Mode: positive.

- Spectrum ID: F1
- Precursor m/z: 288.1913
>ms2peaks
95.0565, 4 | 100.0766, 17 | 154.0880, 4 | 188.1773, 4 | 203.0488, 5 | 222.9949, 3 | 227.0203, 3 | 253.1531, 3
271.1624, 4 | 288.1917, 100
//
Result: Best ion formula, uncertain: C13H26N3O4+. It comes off at 43 s.

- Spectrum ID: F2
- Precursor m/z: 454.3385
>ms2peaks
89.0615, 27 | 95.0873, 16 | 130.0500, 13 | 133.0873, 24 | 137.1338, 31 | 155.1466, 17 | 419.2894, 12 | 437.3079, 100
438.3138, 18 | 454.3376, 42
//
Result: By mass alone: 130.0500 C5H8NO3+. No formula scored well. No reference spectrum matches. It comes off at 263 s.

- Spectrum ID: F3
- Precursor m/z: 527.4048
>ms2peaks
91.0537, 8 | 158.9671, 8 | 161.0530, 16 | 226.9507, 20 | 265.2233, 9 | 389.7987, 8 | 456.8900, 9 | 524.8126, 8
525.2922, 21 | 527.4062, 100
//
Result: By mass alone: 91.0537 C7H7+. Often a marker: 91.0537 (benzyl or tropylium); isomers are possible. No formula scored well. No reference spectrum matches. It comes off at 624 s.

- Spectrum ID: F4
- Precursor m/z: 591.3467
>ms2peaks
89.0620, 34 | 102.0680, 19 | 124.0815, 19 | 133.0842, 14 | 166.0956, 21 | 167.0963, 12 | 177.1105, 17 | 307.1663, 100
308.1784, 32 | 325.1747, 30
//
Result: Best ion formula, uncertain: C38H48NaO4+. A better scan would help confirm this. It comes off at 273 s.

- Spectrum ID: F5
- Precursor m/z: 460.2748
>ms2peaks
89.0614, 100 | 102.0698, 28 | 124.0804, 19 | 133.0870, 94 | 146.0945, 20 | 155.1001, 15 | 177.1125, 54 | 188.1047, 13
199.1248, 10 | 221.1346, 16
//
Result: Best ion formula, uncertain: C19H42NO11+. A better scan would help confirm this. It comes off at 230 s.

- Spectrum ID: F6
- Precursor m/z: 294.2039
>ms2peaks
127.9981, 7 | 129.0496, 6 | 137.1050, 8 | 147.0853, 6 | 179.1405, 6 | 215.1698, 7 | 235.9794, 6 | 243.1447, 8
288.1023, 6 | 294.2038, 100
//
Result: Composition C15H29NNaO3+; not identified further. Another ion of the same compound would help confirm this. It comes off at 260 s.

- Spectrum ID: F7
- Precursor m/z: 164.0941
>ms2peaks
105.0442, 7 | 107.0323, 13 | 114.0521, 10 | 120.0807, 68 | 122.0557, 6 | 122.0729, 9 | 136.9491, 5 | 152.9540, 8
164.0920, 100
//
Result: By mass alone: 120.0807 C8H10N+, 105.0442 C6H5N2+. Often a marker: 120.0807 (phenylalanine immonium); isomers are possible. No formula scored well. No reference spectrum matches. It comes off at 64 s.

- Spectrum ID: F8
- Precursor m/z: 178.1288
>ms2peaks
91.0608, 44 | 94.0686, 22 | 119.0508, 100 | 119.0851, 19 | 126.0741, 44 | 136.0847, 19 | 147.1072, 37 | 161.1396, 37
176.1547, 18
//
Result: No formula scored well. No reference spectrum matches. It comes off at 584 s.

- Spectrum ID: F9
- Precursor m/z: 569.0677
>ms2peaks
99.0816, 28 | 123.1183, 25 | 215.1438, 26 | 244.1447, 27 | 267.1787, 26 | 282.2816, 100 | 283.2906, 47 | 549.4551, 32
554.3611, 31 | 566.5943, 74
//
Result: No formula scored well. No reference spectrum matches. It comes off at 528 s.

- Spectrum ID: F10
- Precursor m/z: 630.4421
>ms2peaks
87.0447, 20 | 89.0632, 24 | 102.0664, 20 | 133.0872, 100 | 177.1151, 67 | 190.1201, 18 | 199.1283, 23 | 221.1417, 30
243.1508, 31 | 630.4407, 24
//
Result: By mass alone: 87.0447 C4H7O2+. No formula scored well. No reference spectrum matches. It comes off at 271 s.

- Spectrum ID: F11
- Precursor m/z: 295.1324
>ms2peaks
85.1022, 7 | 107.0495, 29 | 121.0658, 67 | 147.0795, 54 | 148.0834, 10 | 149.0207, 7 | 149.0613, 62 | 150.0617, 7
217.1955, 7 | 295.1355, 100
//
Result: By mass alone: 107.0495 C7H7O+. No formula scored well. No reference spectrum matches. It comes off at 271 s.

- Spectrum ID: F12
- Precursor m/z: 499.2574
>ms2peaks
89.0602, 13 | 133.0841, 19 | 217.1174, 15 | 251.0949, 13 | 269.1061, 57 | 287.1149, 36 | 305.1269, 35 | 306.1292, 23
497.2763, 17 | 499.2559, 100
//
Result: By mass alone: 89.0602 C4H9O2+. Often a marker: 89.0602 (polyethylene glycol unit); isomers are possible. No formula scored well. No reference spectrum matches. It comes off at 257 s.

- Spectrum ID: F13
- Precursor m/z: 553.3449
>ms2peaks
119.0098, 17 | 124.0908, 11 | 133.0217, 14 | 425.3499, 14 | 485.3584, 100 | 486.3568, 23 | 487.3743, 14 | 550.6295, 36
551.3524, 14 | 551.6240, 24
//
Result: No formula scored well. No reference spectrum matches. It comes off at 581 s.

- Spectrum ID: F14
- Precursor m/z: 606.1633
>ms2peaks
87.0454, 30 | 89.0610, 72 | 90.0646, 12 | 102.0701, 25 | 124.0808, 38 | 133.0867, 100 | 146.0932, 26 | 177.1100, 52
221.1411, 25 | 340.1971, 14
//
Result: No formula scored well. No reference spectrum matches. It comes off at 263 s.

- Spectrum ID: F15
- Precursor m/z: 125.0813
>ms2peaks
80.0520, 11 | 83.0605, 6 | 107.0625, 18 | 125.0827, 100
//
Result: Best ion formula, uncertain: C5H9N4+. A better scan would help confirm this. It comes off at 430 s.

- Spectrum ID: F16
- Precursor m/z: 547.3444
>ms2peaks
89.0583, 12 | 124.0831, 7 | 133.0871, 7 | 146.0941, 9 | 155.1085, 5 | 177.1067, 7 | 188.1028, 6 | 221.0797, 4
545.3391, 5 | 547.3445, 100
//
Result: No formula scored well. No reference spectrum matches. It comes off at 268 s.

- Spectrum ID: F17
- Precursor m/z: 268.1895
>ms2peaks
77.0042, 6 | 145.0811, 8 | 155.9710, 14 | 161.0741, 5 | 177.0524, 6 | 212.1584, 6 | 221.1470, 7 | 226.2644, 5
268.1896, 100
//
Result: Best ion formula, uncertain: C13H27NNaO3+. Another ion of the same compound would help confirm this. It comes off at 276 s.

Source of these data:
Source: Homo sapiens
Acquired on: maXis impact HD
Material: stool (fecal swab)
Method: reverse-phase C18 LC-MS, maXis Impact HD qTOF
Extract: 90% ethanol-water
Study: American Gut Phase 1 - Metabolomics
Tags: human, stool, fecal, metabolome
